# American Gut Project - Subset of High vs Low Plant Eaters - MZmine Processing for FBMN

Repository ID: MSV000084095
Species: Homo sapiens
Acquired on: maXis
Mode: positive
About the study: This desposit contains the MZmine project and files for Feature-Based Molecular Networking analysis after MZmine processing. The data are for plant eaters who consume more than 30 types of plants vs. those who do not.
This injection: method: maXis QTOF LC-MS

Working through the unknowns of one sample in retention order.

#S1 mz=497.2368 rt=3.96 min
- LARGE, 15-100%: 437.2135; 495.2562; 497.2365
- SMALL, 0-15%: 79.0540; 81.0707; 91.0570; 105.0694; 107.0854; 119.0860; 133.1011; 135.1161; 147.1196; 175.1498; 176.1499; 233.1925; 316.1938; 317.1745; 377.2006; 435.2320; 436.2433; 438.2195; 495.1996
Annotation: Fragments with one fitting formula: 133.1011 C10H13+, 119.0860 C9H11+, 107.0854 C8H11+, 105.0694 C8H9+, 81.0707 C6H9+, 79.0540 C6H7+.

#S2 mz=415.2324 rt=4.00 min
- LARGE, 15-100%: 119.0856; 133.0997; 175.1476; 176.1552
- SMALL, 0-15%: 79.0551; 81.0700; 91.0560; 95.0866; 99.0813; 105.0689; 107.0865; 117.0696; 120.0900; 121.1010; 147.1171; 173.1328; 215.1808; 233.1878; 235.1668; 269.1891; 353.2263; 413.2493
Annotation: Likely formula C21H34O8 ([M+H]+, ion C21H35O8+). Confidence 0.87.
Peak formulas, by exact mass: 79.0551: C6H7+; 81.0700: C6H9+; 95.0866: C7H11+; 99.0813: C6H11O+; 107.0865: C8H11+; 117.0696: C9H9+; 119.0856: C9H11+; 121.1010: C9H13+; 147.1171: C11H15+; 173.1328: C13H17+; 175.1476: C13H19+; 176.1552: C13H20+•; 269.1891: C19H25O+
Chance of each structure for C21H34O8 [M+H]+: CC(=O)OC(C)C=CC1=C(C)CC(OC2OC(CO)C(O)C(O)C2O)CC1(C)C (in silico) (0.11); not listed (0.89)

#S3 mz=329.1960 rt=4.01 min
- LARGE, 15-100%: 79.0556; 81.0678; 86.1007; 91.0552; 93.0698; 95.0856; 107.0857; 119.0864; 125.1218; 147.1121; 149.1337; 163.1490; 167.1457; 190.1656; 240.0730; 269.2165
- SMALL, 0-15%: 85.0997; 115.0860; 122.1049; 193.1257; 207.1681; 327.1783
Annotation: Likely formula C17H28O6 ([M+H]+, ion C17H29O6+).

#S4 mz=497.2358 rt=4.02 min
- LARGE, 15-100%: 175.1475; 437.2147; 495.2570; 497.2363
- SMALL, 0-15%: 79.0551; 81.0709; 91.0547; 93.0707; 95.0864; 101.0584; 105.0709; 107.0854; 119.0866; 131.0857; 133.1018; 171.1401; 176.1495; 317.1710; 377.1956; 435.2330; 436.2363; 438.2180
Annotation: Ion formula probably C23H38NaO10+. This ion alone may not settle the call. Confidence 0.76.
Peak formulas, by exact mass: 79.0551: C6H7+; 81.0709: C6H9+; 91.0547: C7H7+; 93.0707: C7H9+; 95.0864: C7H11+; 105.0709: C8H9+; 107.0854: C8H11+; 131.0857: C10H11+; 133.1018: C10H13+; 175.1475: C13H19+; 377.1956: C21H29O6+; 437.2147: C21H34NaO8+ (C2H4O2 lost); 497.2363: C23H38NaO10+ precursor

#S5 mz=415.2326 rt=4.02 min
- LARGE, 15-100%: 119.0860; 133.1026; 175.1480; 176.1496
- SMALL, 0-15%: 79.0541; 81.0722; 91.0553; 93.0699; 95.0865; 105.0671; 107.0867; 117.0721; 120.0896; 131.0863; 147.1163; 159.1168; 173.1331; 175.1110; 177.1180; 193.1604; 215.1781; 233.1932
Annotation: Ion formula probably C21H35O8+. A better scan would help confirm this. Confidence 0.82.
Peak formulas, by exact mass: 79.0541: C6H7+; 91.0553: C7H7+; 93.0699: C7H9+; 95.0865: C7H11+; 119.0860: C9H11+; 131.0863: C10H11+; 147.1163: C11H15+; 159.1168: C12H15+; 173.1331: C13H17+; 175.1480: C13H19+

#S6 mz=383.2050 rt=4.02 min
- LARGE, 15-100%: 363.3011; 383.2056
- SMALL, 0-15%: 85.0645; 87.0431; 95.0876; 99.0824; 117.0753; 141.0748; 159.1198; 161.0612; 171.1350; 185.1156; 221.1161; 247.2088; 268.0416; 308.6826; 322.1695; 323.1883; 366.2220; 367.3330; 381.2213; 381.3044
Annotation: No annotation.

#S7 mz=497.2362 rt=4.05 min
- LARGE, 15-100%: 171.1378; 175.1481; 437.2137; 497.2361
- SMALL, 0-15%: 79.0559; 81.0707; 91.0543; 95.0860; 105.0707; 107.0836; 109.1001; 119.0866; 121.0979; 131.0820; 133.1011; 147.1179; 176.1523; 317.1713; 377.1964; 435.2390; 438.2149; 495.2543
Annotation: Ion formula probably C23H38NaO10+. Confidence 0.68.
Peak formulas, by exact mass: 81.0707: C6H9+; 91.0543: C7H7+; 95.0860: C7H11+; 105.0707: C8H9+; 119.0866: C9H11+; 133.1011: C10H13+; 171.1378: C10H19O2+; 175.1481: C13H19+; 317.1713: C17H26NaO4+; 377.1964: C21H29O6+; 437.2137: C21H34NaO8+ (C2H4O2 lost); 497.2361: C23H38NaO10+ precursor

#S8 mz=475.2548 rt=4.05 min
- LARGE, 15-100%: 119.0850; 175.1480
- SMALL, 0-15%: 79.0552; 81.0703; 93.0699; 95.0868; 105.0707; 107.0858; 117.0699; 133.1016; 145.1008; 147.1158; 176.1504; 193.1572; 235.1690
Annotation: Ion formula probably C23H39O10+. This ion alone may not settle the call. Confidence 0.72.
Peak formulas, by exact mass: 79.0552: C6H7+; 81.0703: C6H9+; 105.0707: C8H9+; 107.0858: C8H11+; 119.0850: C9H11+; 133.1016: C10H13+; 175.1480: C13H19+

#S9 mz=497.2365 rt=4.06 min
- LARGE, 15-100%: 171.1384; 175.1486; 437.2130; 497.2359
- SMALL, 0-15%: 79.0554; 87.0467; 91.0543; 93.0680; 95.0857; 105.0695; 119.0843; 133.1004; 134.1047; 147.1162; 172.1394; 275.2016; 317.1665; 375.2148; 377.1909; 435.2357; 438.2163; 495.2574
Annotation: Ion formula probably C23H38NaO10+. Confidence 0.68.
Peak formulas, by exact mass: 91.0543: C7H7+; 95.0857: C7H11+; 105.0695: C8H9+; 133.1004: C10H13+; 147.1162: C11H15+; 171.1384: C10H19O2+; 175.1486: C13H19+; 275.2016: C18H27O2+; 375.2148: C20H32NaO5+; 435.2357: C22H36NaO7+ (CH2O3 lost); 437.2130: C21H34NaO8+ (C2H4O2 lost); 497.2359: C23H38NaO10+ precursor

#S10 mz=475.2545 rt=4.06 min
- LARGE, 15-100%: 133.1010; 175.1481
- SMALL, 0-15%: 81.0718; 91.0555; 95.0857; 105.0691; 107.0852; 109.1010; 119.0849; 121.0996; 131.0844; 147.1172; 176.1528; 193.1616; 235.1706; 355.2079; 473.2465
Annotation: Ion formula probably C23H39O10+. This ion alone may not settle the call. Confidence 0.73.
Peak formulas, by exact mass: 105.0691: C8H9+; 107.0852: C8H11+; 109.1010: C8H13+; 119.0849: C9H11+; 133.1010: C10H13+; 147.1172: C11H15+; 175.1481: C13H19+

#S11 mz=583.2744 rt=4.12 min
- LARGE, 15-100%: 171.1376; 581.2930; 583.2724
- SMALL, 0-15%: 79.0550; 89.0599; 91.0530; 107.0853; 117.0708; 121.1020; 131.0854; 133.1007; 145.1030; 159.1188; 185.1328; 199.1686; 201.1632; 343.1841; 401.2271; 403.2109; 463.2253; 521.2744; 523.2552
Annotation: Neutral losses: C2H4O2 to 523.2552. Fragments with one fitting formula: 133.1007 C10H13+, 131.0854 C10H11+, 107.0853 C8H11+, 89.0599 C4H9O2+, 79.0550 C6H7+.

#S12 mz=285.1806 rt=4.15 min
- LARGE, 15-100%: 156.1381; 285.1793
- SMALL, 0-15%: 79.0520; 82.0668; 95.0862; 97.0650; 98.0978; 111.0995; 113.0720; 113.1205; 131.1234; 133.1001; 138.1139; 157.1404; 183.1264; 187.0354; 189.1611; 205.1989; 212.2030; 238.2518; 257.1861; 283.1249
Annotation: Ion formula probably C14H25N2O4+. Confidence 0.59.
Peak formulas, by exact mass: 97.0650: C6H9O+; 113.0720: C5H9N2O+; 156.1381: C9H18NO+; 257.1861: C13H25N2O3+ (CO lost); 285.1793: C14H25N2O4+ precursor

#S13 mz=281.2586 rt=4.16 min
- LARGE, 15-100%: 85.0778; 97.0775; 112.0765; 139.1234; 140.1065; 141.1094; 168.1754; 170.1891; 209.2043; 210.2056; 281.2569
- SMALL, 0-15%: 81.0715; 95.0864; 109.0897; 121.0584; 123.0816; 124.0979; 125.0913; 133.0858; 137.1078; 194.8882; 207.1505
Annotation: Fragments with one fitting formula: 168.1754 C11H22N+, 139.1234 C8H15N2+, 137.1078 C8H13N2+, 112.0765 C6H10NO+.

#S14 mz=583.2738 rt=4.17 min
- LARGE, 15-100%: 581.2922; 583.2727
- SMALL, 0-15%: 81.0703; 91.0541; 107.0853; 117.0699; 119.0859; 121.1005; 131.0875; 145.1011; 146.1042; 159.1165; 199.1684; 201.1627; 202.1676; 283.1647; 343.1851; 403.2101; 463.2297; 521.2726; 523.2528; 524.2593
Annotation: Neutral losses: C2H4O2 to 523.2528, C6H12O6 to 403.2101. Fragments with one fitting formula: 159.1165 C12H15+, 145.1011 C11H13+, 121.1005 C9H13+, 119.0859 C9H11+, 117.0699 C9H9+, 107.0853 C8H11+, 91.0541 C7H7+, 81.0703 C6H9+.

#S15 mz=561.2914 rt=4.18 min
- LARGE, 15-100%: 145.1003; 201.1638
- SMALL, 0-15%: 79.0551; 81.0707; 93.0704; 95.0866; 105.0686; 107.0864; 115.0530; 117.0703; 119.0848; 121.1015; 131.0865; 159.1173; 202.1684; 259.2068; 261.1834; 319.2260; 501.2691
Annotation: Fragments with one fitting formula: 159.1173 C12H15+, 117.0703 C9H9+.

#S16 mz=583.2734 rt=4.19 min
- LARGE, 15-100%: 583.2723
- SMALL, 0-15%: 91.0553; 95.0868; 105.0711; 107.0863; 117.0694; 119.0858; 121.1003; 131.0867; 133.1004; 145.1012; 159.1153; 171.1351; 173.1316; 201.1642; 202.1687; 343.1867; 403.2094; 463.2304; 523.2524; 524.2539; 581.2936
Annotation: Neutral losses: C2H4O2 to 523.2524, C6H12O6 to 403.2094. Fragments with one fitting formula: 145.1012 C11H13+, 119.0858 C9H11+, 117.0694 C9H9+, 107.0863 C8H11+.

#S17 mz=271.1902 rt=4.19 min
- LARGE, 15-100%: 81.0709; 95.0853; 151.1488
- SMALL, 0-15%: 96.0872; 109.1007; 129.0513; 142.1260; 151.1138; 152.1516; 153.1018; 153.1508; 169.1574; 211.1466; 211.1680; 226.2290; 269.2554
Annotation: Ion formula C15H27O4+; adduct and structure open. A better scan would help confirm this. Confidence 0.92.
Peak formulas, by exact mass: 81.0709: C6H9+; 95.0853: C7H11+; 109.1007: C8H13+; 151.1488: C11H19+
Chance of each structure for C15H26O4 [M+H]+: CC(=O)OCCC1C(C)(C)CCCC1(C)OC(C)=O (0.13); methyl 2-acetyloxy-1-hexylcyclopentane-1-carboxylate, CCCCCCC1(C(=O)OC)CCCC1OC(C)=O (0.04); 4,4-dimethyl-2-octyl-5-oxooxolane-3-carboxylic acid, CCCCCCCCC1OC(=O)C(C)(C)C1C(=O)O (0.03); not listed (0.80)

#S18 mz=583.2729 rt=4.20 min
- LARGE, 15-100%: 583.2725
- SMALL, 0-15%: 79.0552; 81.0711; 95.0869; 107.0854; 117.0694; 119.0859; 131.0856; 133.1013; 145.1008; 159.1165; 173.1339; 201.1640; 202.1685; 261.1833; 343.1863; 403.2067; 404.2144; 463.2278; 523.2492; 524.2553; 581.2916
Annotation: Fragments with one fitting formula: 159.1165 C12H15+, 145.1008 C11H13+, 133.1013 C10H13+, 131.0856 C10H11+, 119.0859 C9H11+, 117.0694 C9H9+, 107.0854 C8H11+.

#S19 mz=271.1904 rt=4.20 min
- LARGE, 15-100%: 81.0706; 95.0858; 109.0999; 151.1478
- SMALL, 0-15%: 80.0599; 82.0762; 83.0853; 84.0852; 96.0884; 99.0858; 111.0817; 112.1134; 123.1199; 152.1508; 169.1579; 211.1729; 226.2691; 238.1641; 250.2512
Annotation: Ion formula C15H27O4+; adduct and structure open. A better scan would help confirm this. Confidence 0.92.
Peak formulas, by exact mass: 81.0706: C6H9+; 83.0853: C6H11+; 95.0858: C7H11+; 151.1478: C11H19+
Chance of each structure for C15H26O4 [M+H]+: CC(=O)OCCC1C(C)(C)CCCC1(C)OC(C)=O (0.13); methyl 2-acetyloxy-1-hexylcyclopentane-1-carboxylate, CCCCCCC1(C(=O)OC)CCCC1OC(C)=O (0.04); 4,4-dimethyl-2-octyl-5-oxooxolane-3-carboxylic acid, CCCCCCCCC1OC(=O)C(C)(C)C1C(=O)O (0.03); not listed (0.80)

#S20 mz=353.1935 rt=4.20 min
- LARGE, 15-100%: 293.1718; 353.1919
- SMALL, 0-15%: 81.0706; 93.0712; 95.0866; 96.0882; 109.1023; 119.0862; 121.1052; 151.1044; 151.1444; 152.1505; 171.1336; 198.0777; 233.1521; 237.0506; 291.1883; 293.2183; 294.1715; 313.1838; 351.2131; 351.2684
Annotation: Ion formula probably C17H30NaO6+. A better scan would help confirm this.

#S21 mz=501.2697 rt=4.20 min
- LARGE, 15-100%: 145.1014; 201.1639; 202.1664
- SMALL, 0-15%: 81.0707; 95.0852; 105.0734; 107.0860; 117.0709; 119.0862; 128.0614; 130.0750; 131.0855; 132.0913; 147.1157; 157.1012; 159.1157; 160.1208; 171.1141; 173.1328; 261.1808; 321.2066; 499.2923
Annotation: Likely formula C25H40O10 ([M+H]+, ion C25H41O10+). Confidence 0.79.
Peak formulas, by exact mass: 81.0707: C6H9+; 95.0852: C7H11+; 107.0860: C8H11+; 117.0709: C9H9+; 119.0862: C9H11+; 131.0855: C10H11+; 145.1014: C11H13+; 157.1012: C12H13+; 173.1328: C13H17+; 201.1639: C15H21+; 321.2066: C19H29O4+

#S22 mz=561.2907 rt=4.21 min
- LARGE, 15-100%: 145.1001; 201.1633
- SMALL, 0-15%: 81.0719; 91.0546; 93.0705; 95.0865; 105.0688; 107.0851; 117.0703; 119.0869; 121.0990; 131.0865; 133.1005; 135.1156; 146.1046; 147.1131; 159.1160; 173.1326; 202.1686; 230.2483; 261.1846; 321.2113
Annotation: Fragments with one fitting formula: 173.1326 C13H17+, 147.1131 C6H15N2O2+, 117.0703 C9H9+, 107.0851 C8H11+, 93.0705 C7H9+.
